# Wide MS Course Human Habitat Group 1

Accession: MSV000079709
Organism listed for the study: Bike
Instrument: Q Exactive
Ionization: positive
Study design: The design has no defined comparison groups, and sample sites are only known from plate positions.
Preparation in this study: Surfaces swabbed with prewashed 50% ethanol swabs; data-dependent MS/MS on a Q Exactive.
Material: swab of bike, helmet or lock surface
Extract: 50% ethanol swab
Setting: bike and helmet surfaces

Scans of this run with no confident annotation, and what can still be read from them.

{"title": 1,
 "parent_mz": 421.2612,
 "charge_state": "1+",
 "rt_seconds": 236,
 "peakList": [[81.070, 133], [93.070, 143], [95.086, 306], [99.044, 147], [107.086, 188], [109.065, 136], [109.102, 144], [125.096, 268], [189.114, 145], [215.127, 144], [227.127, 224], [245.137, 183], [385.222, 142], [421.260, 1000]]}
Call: Low-mass fragments fit 109.102 C8H13+, 109.065 C7H9O+, 107.086 C8H11+, 99.044 C5H7O2+, 95.086 C7H11+, 93.070 C7H9+, 81.070 C6H9+. No confident formula. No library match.

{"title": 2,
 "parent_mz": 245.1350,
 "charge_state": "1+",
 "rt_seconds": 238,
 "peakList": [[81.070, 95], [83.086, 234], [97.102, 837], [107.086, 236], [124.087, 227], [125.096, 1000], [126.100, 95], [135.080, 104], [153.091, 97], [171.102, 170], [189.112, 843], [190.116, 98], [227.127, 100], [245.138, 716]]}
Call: Low-mass fragments fit 171.102 C9H15O3+, 107.086 C8H11+, 83.086 C6H11+, 81.070 C6H9+. Formula candidates: C10H22NaO5+, score 0.12. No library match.

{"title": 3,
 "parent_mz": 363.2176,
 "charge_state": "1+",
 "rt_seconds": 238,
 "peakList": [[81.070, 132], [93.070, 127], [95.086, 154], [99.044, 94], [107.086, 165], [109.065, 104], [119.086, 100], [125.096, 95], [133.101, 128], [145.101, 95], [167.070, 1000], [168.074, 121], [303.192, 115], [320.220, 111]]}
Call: Low-mass fragments fit 145.101 C11H13+, 133.101 C10H13+, 119.086 C9H11+, 109.065 C7H9O+, 107.086 C8H11+, 99.044 C5H7O2+, 95.086 C7H11+, 93.070 C7H9+, 81.070 C6H9+. Formula candidates: C21H31O5+, score 0.13. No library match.

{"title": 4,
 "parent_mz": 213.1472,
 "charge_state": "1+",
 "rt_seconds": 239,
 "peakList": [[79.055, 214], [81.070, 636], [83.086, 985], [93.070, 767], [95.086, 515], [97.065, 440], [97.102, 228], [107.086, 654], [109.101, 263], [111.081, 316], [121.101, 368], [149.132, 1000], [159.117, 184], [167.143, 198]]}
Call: Tentatively Dodecanedioic acid, O=C(O)CCCCCCCCCCC(=O)O or a related isomer (C12H22O4, [M+H-H2O]+). Estimated probability 0.69.
Peaks:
  m/z 167.143 C11H19O+ loss of CH2O2
  m/z 159.117 C12H15+ loss of 3 H2O
  m/z 149.132 C11H17+ loss of CH2O2 + H2O
  m/z 111.081 C7H11O+ loss of C5H10O2
  m/z 109.101 C8H13+ loss of C4H8O3
  m/z 107.086 C8H11+ loss of C4H10O3
  m/z 97.102 C7H13+ loss of C5H8O3
  m/z 97.065 C6H9O+ loss of C6H12O2
  m/z 95.086 C7H11+ loss of C5H10O3
  m/z 93.070 C7H9+ loss of C5H12O3
  m/z 83.086 C6H11+ loss of C6H10O3
  m/z 81.070 C6H9+ loss of C6H12O3
  m/z 79.055 C6H7+ loss of C6H14O3
Ranked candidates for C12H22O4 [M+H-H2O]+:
  Dodecanedioic acid, O=C(O)CCCCCCCCCCC(=O)O 0.69
  other 0.31

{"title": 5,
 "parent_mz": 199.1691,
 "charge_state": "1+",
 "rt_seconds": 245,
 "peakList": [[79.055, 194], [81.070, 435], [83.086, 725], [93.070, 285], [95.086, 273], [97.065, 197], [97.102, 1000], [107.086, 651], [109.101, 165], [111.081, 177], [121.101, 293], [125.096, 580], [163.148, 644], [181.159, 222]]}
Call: [M+H]+ of C12H22O2; best candidate, uncertain: 5-Dodecanolide, CCCCCCCC1CCCC(=O)O1. Class: Lactones. Estimated probability 0.69.
Peaks:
  m/z 181.159 C12H21O+ loss of H2O
  m/z 163.148 C12H19+ loss of 2 H2O
  m/z 111.081 C7H11O+ loss of C5H12O
  m/z 109.101 C8H13+ loss of C4H10O2
  m/z 107.086 C8H11+ loss of C4H12O2
  m/z 97.102 C7H13+ loss of C5H10O2
  m/z 97.065 C6H9O+ loss of C6H14O
  m/z 95.086 C7H11+ loss of C5H12O2
  m/z 93.070 C7H9+ loss of C5H14O2
  m/z 83.086 C6H11+ loss of C6H12O2
  m/z 81.070 C6H9+ loss of C6H14O2
  m/z 79.055 C6H7+ loss of C6H16O2
Ranked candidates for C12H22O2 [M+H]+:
  5-Dodecanolide, CCCCCCCC1CCCC(=O)O1 0.69
  gamma-Dodecalactone, CCCCCCCCC1CCC(=O)O1 0.05
  7-Hexyloxepan-2-one, CCCCCCC1CCCCC(=O)O1 0.05
  other 0.21

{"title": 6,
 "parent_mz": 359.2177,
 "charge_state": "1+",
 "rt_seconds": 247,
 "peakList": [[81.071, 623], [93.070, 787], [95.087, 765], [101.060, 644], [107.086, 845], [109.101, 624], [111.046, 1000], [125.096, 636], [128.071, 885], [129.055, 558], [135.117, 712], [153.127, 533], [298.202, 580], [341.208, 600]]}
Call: Losses from the precursor: H2O to 341.208. Low-mass fragments fit 153.127 C10H17O+, 135.117 C10H15+, 129.055 C6H9O3+, 128.071 C6H10NO2+, 109.101 C8H13+, 107.086 C8H11+, 101.060 C5H9O2+, 93.070 C7H9+, 81.071 C6H9+. No confident formula. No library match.

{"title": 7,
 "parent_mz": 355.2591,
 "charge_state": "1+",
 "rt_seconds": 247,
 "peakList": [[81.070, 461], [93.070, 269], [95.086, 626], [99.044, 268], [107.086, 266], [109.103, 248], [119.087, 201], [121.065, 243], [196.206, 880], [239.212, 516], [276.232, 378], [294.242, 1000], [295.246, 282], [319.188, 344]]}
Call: Ion formula probably C19H35N2O4+. Estimated probability 0.83.
Peaks:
  m/z 294.242 C18H32NO2+ loss of CH3NO2
  m/z 276.232 C18H30NO+ loss of CH5NO3
  m/z 239.212 C14H27N2O+ loss of C5H8O3
  m/z 196.206 C13H26N+ loss of C6H9NO4
  m/z 121.065 C8H9O+
  m/z 107.086 C8H11+
  m/z 99.044 C5H7O2+
  m/z 95.086 C7H11+
  m/z 93.070 C7H9+
  m/z 81.070 C6H9+

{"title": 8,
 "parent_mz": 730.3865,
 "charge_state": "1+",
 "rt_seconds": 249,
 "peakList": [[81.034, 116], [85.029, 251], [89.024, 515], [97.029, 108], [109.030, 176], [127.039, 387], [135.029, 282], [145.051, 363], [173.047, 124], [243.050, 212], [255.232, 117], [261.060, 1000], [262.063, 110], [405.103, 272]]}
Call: Low-mass fragments fit 145.051 C7H5N4+, 127.039 C6H7O3+, 97.029 C5H5O2+, 89.024 C3H5O3+, 85.029 C4H5O2+, 81.034 C5H5O+. No confident formula. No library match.
